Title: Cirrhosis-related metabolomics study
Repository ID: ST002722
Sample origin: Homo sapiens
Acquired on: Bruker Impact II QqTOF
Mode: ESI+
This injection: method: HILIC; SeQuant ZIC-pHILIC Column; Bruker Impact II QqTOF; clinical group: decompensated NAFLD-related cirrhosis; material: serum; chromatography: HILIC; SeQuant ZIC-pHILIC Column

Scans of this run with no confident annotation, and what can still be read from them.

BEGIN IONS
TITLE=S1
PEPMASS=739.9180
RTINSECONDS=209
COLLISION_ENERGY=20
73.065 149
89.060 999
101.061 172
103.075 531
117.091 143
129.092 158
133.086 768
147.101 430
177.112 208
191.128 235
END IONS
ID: Low-mass fragments fit 101.061 C5H9O2+, 89.060 C4H9O2+. No confident formula. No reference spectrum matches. The spectrum may be mixed.

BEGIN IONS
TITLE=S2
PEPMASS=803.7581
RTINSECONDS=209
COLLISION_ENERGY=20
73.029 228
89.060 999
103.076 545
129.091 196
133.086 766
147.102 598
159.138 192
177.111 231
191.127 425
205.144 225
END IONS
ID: Low-mass fragments fit 89.060 C4H9O2+, 73.029 C3H5O2+. No confident formula. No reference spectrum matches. The spectrum may be mixed.

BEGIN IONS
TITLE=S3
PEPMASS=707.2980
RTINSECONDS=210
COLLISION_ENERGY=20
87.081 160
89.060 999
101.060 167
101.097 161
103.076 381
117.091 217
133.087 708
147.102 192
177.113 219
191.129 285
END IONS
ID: Low-mass fragments fit 103.076 C5H11O2+, 89.060 C4H9O2+. Formula candidates: C28H51O20+ (100% of fragment height). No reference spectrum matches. The spectrum may be mixed.

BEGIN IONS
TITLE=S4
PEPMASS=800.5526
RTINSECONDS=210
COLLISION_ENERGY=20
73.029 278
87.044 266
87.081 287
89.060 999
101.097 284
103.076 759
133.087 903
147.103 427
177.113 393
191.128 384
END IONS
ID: Low-mass fragments fit 89.060 C4H9O2+, 87.044 C4H7O2+, 73.029 C3H5O2+. No confident formula. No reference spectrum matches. The spectrum may be mixed.

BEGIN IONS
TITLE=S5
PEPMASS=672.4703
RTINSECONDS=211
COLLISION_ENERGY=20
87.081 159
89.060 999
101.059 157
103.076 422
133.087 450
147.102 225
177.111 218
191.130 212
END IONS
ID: Low-mass fragments fit 133.087 C6H13O3+, 89.060 C4H9O2+. No confident formula. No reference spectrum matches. The spectrum may be mixed.

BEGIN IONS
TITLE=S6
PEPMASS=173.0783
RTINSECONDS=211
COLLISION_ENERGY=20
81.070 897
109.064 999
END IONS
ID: Ion formula probably C6H14NaO4+. This ion alone may not settle the call. Much of the strong signal is not assigned to this ion.

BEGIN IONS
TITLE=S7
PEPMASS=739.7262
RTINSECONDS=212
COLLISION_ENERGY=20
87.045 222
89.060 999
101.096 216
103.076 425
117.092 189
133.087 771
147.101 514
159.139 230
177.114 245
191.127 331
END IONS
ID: Low-mass fragments fit 133.087 C6H13O3+, 117.092 C6H13O2+, 89.060 C4H9O2+, 87.045 C4H7O2+. No confident formula. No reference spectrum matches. The spectrum may be mixed.

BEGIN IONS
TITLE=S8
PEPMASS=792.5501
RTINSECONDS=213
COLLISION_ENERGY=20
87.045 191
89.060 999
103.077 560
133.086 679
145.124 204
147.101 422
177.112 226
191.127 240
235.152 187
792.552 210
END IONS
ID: Low-mass fragments fit 145.124 C8H17O2+, 103.077 C5H11O2+, 89.060 C4H9O2+, 87.045 C4H7O2+. No confident formula. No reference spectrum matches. The spectrum may be mixed.

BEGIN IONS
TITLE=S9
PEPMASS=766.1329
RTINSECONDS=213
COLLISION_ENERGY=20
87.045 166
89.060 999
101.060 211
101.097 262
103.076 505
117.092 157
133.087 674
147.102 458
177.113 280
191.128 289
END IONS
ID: Low-mass fragments fit 133.087 C6H13O3+, 117.092 C6H13O2+, 103.076 C5H11O2+, 101.097 C6H13O+, 89.060 C4H9O2+, 87.045 C4H7O2+. No confident formula. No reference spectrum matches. The spectrum may be mixed.

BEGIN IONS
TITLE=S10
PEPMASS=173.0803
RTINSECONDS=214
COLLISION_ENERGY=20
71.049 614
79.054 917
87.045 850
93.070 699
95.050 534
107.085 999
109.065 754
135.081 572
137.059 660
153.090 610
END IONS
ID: Ion formula probably C8H13O4+.
Peaks: 137.059 C8H9O2+ (loss of 2 H2O) | 109.065 C7H9O+ (loss of CH2O2 + H2O) | 95.050 C6H7O+ (loss of C2H6O3) | 93.070 C7H9+ (loss of CH4O4) | 87.045 C4H7O2+ (loss of C4H6O2) | 79.054 C6H7+ (loss of C2H6O4) | 71.049 C4H7O+ (loss of C4H6O3)

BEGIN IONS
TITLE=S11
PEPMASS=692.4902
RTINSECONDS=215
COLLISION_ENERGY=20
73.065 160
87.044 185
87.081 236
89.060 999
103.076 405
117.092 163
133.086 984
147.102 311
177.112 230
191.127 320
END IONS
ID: Low-mass fragments fit 117.092 C6H13O2+, 89.060 C4H9O2+, 87.044 C4H7O2+. Formula candidates: C36H70NO11+ (100% of fragment height); C36H71NO9P+ (100% of fragment height). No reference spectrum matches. The spectrum may be mixed.

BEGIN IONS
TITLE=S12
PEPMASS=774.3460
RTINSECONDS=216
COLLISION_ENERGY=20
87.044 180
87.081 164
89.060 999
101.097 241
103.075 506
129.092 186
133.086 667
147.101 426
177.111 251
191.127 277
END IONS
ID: Low-mass fragments fit 129.092 C7H13O2+, 89.060 C4H9O2+, 87.044 C4H7O2+. No confident formula. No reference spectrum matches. The spectrum may be mixed.

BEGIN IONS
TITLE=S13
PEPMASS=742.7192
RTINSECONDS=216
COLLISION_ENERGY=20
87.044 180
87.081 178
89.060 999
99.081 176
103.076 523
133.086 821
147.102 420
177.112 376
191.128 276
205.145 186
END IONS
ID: Low-mass fragments fit 89.060 C4H9O2+, 87.044 C4H7O2+. No confident formula. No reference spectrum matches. The spectrum may be mixed.

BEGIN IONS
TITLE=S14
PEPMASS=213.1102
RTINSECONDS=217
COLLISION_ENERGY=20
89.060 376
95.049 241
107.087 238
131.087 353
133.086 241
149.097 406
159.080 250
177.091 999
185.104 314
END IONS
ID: Low-mass fragments fit 89.060 C4H9O2+. No confident formula. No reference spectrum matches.

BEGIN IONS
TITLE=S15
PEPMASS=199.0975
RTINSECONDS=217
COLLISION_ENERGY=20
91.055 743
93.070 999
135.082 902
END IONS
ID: Likely formula C10H14O4 ([M+H]+, ion C10H15O4+). A better scan would help confirm this.
Peaks: 135.082 C9H11O+ (loss of CH2O2 + H2O) | 93.070 C7H9+ (loss of C3H6O4) | 91.055 C7H7+ (loss of C3H8O4)
